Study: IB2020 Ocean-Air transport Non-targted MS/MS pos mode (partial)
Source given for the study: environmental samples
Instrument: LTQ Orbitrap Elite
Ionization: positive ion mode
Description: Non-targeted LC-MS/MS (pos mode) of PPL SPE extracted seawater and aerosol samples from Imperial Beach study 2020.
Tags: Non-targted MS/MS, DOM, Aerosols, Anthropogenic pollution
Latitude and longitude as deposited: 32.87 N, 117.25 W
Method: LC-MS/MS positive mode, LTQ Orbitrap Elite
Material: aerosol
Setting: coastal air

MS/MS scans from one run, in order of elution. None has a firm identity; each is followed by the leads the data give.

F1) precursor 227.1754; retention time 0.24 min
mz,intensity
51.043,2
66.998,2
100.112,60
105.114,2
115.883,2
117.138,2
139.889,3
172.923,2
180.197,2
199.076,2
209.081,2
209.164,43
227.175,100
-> Likely formula C12H22N2O2 ([M+H]+, ion C12H23N2O2+). Confidence 0.82.
Peak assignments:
m/z 100.112 C6H14N+
m/z 209.164 C12H21N2O+ (H2O lost)
m/z 227.175 precursor
Possible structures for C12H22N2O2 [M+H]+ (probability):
1,8-diazacyclotetradecane-2,7-dione, O=C1CCCCC(=O)NCCCCCCN1 0.37
something else 0.63

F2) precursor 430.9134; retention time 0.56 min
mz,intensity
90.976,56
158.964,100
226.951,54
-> Reads as salt cluster ion (C6H6O12Na7+). Confidence 0.84.

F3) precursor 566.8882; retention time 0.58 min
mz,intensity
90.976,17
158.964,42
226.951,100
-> Reads as inorganic or metal-containing ion. Confidence 0.80.

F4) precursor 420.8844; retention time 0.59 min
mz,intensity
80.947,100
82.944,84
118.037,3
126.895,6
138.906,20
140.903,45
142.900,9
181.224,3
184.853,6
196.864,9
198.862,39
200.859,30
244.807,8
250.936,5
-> Reads as inorganic or metal-containing ion. Confidence 0.80.

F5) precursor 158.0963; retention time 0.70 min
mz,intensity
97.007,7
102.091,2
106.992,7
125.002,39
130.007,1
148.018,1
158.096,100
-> Best ion formula, uncertain: C11H12N+. This ion alone may not settle the call.

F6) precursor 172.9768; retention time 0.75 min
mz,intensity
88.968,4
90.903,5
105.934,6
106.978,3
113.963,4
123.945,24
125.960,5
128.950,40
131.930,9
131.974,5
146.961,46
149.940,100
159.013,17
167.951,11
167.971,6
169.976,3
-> Reads as inorganic or metal-containing ion. Confidence 0.80.

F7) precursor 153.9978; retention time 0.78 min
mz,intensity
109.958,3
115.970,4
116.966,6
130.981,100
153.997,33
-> Reads as inorganic or metal-containing ion. Confidence 0.80.

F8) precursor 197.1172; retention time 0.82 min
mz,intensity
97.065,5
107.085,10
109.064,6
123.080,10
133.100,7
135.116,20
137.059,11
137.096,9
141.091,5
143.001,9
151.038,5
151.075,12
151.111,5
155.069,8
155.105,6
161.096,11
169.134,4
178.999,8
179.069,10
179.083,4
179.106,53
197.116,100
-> [M+H]+ of C11H16O3; probably Loliolide, CC1(C)CC(O)CC2(C)OC(=O)C=C12 or a near isomer. Confidence 0.81.
Peak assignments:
m/z 97.065 C6H9O+
m/z 107.085 C8H11+ (C3H6O3 lost)
m/z 109.064 C7H9O+ (C4H8O2 lost)
m/z 123.080 C8H11O+ (C3H6O2 lost)
m/z 133.100 C10H13+ (CH2O2 + H2O lost)
m/z 135.116 C10H15+ (CH2O3 lost)
m/z 137.059 C8H9O2+ (C3H8O lost)
m/z 137.096 C9H13O+ (C2H4O2 lost)
m/z 141.091 C8H13O2+ (C3H4O lost)
m/z 151.075 C9H11O2+ (C2H6O lost)
m/z 151.111 C10H15O+ (CH2O2 lost)
m/z 155.069 C8H11O3+ (C3H6 lost)
m/z 155.105 C9H15O2+ (C2H2O lost)
m/z 161.096 C11H13O+ (2 H2O lost)
m/z 179.106 C11H15O2+ (H2O lost)
m/z 197.116 precursor
Possible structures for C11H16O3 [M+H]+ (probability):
Loliolide, CC1(C)CC(O)CC2(C)OC(=O)C=C12 0.42
something else 0.58

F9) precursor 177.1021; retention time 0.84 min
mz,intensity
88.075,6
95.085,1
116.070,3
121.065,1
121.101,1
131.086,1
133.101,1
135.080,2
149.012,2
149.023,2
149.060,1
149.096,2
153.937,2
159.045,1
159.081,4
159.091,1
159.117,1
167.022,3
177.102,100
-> Best ion formula, uncertain: C10H13N2O+.

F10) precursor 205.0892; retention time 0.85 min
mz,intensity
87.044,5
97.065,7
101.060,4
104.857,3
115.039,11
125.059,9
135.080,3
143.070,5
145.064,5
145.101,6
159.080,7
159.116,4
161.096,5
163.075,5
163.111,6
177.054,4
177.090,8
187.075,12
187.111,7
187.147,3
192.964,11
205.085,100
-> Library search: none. No formula scored well. Fragments with one fitting formula: 143.070 C7H11O3+, 115.039 C5H7O3+, 101.060 C5H9O2+, 97.065 C6H9O+, 87.044 C4H7O2+.

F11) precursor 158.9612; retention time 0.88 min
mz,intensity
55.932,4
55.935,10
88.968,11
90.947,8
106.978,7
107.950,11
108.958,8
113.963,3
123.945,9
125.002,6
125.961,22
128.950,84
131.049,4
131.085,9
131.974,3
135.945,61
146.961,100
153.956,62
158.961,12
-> Reads as inorganic or metal-containing ion. Confidence 0.80.

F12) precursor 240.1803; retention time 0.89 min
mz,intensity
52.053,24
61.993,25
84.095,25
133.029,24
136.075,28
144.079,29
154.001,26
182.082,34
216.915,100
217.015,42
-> Best ion formula, uncertain: C10H26NO5+. This scan alone may not settle the call.

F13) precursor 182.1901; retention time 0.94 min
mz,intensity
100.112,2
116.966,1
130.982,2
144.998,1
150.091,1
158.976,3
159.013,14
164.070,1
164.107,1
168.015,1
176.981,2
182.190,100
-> Best ion formula, uncertain: C12H24N+.

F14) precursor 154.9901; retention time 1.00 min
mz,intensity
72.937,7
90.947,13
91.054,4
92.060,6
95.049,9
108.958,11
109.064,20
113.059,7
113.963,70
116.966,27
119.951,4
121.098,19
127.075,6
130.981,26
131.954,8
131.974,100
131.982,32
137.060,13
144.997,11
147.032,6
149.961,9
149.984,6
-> Reads as inorganic or metal-containing ion. Confidence 0.80.

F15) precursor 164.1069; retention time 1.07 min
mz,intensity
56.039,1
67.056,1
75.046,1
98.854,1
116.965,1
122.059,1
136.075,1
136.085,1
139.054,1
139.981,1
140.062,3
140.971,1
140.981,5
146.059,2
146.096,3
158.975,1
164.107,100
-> Likely formula C10H13NO ([M+H]+, ion C10H14NO+).

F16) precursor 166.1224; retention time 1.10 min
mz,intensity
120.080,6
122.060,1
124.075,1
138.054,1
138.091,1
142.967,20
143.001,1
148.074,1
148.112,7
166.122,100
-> Ion formula C10H16NO+; adduct and structure open.

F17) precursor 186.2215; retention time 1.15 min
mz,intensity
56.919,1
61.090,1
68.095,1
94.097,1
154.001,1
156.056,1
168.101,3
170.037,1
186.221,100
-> Best ion formula, uncertain: C12H28N+.

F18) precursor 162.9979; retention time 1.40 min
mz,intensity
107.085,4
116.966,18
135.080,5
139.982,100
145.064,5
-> Reads as inorganic or metal-containing ion. Confidence 0.80.

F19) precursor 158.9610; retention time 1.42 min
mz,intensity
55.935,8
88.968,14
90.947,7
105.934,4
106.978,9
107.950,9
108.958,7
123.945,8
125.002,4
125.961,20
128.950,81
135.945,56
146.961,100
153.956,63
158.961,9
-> Reads as inorganic or metal-containing ion. Confidence 0.80.

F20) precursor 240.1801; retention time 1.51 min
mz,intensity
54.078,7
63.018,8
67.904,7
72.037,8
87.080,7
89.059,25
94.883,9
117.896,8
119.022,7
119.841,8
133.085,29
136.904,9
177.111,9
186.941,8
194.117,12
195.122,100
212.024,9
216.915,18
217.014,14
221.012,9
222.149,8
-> Likely formula C10H22O5 ([M+NH4]+, ion C10H26NO5+). Likely class: Organooxygen compounds. This scan alone may not settle the call. Confidence 0.88.
Peak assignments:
m/z 87.080 C5H11O+
m/z 89.059 C4H9O2+
m/z 177.111 C8H17O4+ (C2H9NO lost)
m/z 195.122 C8H19O5+ (C2H7N lost)
Possible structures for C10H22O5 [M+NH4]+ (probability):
3,6,9,12-Tetraoxatetradecan-1-ol, CCOCCOCCOCCOCCO 0.39
something else 0.61

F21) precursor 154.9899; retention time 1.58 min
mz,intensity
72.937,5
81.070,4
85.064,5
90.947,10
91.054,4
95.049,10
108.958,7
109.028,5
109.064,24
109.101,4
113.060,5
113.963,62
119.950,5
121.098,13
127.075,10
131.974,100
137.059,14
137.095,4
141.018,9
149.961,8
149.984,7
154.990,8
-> Reads as inorganic or metal-containing ion. Confidence 0.80.

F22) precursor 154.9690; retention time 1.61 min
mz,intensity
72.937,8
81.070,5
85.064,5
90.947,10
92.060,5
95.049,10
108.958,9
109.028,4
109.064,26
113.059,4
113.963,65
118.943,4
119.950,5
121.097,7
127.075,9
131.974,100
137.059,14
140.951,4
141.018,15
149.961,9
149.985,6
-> Reads as inorganic or metal-containing ion. Confidence 0.80.
